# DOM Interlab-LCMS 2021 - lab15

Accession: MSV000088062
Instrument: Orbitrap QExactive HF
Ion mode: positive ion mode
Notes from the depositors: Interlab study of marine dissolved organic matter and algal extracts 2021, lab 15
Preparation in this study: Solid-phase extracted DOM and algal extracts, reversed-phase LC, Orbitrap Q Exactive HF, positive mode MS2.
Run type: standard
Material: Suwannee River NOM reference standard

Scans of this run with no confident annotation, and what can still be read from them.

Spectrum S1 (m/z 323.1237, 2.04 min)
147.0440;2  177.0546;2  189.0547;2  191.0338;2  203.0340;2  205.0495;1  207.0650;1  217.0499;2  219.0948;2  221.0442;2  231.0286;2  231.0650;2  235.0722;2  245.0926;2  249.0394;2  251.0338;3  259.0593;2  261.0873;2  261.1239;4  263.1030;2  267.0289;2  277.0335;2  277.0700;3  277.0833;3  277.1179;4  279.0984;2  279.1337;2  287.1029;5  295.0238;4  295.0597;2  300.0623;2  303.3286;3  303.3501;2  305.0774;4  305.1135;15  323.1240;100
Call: C15H19N2O6+; most likely C15H18N2O6 as [M+H]+. No structure assigned. Confidence 0.72.
Fragment ions: 323.1240 precursor; 305.1135 C15H17N2O5+; 287.1029 C15H15N2O4+; 279.0984 C13H15N2O5+; 277.0833 C13H13N2O5+; 263.1030 C13H15N2O4+; 261.1239 C14H17N2O3+; 261.0873 C13H13N2O4+; 249.0394 C12H9O6+; 245.0926 C13H13N2O3+; 235.0722 C11H11N2O4+; 217.0499 C12H9O4+; 205.0495 C11H9O4+; 203.0340 C11H7O4+; 191.0338 C10H7O4+; 189.0547 C11H9O3+; 177.0546 C10H9O3+; 147.0440 C9H7O2+

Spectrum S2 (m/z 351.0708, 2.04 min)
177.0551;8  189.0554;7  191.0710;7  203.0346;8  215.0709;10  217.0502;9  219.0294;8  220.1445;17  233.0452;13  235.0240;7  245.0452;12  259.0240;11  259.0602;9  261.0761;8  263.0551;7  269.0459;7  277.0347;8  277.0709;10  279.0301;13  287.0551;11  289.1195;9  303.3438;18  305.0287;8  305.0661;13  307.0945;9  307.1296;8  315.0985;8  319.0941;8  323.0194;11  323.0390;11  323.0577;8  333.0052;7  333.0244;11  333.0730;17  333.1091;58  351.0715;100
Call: Best ion formula, uncertain: C16H15O9+.

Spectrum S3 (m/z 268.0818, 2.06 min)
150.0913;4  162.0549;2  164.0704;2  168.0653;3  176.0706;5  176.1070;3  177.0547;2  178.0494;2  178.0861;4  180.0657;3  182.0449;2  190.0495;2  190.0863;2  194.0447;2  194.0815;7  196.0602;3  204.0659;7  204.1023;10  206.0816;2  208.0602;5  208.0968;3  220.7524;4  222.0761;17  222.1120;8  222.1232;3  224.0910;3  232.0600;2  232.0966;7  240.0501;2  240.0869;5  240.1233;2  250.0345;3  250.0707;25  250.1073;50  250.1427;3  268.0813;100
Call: Best ion formula, uncertain: C12H14NO6+. This spectrum alone may not be enough to confirm it.

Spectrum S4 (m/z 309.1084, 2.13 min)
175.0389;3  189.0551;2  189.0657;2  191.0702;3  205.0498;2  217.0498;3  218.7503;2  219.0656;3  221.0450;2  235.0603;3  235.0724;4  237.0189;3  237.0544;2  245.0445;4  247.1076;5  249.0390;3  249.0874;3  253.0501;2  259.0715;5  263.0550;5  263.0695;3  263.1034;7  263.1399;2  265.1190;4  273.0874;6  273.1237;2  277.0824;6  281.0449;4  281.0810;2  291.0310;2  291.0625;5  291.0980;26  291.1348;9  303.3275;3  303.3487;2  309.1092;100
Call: Best ion formula, uncertain: C14H17N2O6+. Confidence 0.66.
Fragment ions: 309.1092 precursor; 291.0980 C14H15N2O5+; 277.0824 C13H13N2O5+; 273.0874 C14H13N2O4+; 265.1190 C13H17N2O4+; 263.1034 C13H15N2O4+; 259.0715 C13H11N2O4+; 249.0874 C12H13N2O4+; 245.0445 C13H9O5+; 235.0724 C11H11N2O4+; 235.0603 C12H11O5+; 221.0450 C11H9O5+; 219.0656 C12H11O4+; 217.0498 C12H9O4+; 205.0498 C11H9O4+; 191.0702 C11H11O3+; 189.0551 C11H9O3+; 175.0389 C10H7O3+

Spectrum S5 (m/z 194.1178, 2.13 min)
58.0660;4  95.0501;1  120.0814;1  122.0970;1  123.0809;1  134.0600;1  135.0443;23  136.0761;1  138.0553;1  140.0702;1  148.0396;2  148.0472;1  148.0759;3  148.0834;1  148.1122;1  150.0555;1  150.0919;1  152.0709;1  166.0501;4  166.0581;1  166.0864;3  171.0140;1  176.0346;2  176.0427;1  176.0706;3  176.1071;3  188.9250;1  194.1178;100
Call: C11H16NO2+; most likely C11H15NO2 as [M+H]+. No structure assigned. Confidence 0.86.
Fragment ions: 194.1178 precursor; 176.1071 C11H14NO+; 166.0864 C9H12NO2+; 152.0709 C8H10NO2+; 150.0555 C8H8NO2+; 148.1122 C10H14N+; 148.0759 C9H10NO+; 135.0443 C8H7O2+; 134.0600 C8H8NO+; 58.0660 C3H8N+
Ranked candidates for C11H15NO2 [M+H]+: 2-phenyl-2-(propylamino)acetic acid, CCCNC(C(=O)O)c1ccccc1: 0.13; something else: 0.87

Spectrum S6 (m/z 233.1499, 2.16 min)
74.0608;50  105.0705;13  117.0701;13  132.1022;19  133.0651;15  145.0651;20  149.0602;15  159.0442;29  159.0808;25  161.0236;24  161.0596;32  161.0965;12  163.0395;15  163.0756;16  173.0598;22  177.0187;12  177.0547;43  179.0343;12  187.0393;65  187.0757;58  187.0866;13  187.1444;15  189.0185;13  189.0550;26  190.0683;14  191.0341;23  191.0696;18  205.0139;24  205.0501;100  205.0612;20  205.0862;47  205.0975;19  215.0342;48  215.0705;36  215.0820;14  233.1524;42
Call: Best ion formula, uncertain: C10H21N2O4+.

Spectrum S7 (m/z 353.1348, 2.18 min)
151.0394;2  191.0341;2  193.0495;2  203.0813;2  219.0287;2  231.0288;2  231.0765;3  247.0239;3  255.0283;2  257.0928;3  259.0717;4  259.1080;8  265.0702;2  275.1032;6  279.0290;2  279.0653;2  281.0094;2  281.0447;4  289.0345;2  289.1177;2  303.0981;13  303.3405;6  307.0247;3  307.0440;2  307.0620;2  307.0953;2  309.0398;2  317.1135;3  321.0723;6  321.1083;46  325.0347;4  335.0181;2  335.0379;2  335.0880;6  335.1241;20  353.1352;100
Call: C16H21N2O7+; most likely C16H20N2O7 as [M+H]+. No structure assigned. This scan alone may not settle the call. Confidence 0.71.
Fragment ions: 353.1352 precursor; 335.1241 C16H19N2O6+; 321.1083 C15H17N2O6+; 317.1135 C16H17N2O5+; 303.0981 C15H15N2O5+; 275.1032 C14H15N2O4+; 259.1080 C14H15N2O3+; 259.0717 C13H11N2O4+; 257.0928 C14H13N2O3+; 231.0765 C12H11N2O3+; 193.0495 C10H9O4+; 191.0341 C10H7O4+; 151.0394 C8H7O3+

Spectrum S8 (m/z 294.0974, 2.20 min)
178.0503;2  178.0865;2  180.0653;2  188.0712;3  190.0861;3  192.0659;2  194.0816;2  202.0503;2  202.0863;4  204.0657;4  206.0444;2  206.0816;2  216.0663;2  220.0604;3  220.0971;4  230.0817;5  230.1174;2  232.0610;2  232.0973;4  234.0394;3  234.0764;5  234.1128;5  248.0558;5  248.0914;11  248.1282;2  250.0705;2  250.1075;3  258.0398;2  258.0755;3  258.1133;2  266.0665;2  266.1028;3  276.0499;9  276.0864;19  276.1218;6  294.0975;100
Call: C14H16NO6+; most likely C14H15NO6 as [M+H]+. No structure assigned.

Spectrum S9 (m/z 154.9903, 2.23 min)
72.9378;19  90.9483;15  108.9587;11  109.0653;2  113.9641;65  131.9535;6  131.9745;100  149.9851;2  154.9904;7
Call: Reads as inorganic or metal-containing ion. Confidence 0.80.

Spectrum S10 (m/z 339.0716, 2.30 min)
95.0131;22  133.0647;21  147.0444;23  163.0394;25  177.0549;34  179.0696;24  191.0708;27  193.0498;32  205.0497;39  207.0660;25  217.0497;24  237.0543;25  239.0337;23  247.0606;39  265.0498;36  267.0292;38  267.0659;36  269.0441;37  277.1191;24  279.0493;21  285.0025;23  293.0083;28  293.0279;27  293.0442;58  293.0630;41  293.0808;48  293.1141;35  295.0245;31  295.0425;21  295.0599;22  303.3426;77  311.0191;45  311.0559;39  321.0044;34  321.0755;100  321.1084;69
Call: Losses from the precursor: C6H8O6 to 163.0394. Small ions: 95.0131 C5H3O2+.

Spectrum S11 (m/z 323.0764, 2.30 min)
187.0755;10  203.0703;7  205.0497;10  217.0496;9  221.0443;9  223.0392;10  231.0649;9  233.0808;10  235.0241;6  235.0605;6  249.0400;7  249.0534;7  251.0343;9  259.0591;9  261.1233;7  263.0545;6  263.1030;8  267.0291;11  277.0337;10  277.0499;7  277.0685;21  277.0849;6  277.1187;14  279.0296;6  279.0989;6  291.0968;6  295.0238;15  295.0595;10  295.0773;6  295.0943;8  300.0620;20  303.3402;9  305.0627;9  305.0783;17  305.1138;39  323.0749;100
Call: Best ion formula, uncertain: C15H15O8+.

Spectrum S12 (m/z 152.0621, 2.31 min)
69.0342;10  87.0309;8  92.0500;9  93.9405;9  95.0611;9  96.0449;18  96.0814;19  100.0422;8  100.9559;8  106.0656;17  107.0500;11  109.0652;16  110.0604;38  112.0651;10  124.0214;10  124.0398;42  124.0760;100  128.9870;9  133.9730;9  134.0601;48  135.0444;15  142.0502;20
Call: Unknown.

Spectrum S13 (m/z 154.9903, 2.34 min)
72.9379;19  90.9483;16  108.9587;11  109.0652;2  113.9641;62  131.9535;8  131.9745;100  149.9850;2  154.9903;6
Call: Reads as inorganic or metal-containing ion. Confidence 0.80.

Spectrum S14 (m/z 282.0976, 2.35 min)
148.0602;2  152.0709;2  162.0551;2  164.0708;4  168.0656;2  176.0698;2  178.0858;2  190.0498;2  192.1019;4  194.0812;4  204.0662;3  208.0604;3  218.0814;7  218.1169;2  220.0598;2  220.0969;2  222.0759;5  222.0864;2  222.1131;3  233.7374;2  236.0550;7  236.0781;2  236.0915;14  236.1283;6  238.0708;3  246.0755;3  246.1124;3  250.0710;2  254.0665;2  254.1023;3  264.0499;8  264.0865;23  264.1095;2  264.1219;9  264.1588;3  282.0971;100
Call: C13H16NO6+; most likely C13H15NO6 as [M+H]+. No structure assigned.

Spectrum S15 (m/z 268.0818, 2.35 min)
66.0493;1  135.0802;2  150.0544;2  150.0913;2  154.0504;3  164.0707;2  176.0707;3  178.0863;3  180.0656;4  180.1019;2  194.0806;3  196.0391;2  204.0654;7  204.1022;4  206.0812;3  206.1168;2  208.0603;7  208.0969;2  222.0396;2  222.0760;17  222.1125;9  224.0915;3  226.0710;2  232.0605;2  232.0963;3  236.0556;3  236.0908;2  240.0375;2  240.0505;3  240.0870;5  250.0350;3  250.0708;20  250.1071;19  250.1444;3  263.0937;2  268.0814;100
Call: C12H14NO6+; most likely C12H13NO6 as [M+H]+. No structure assigned.
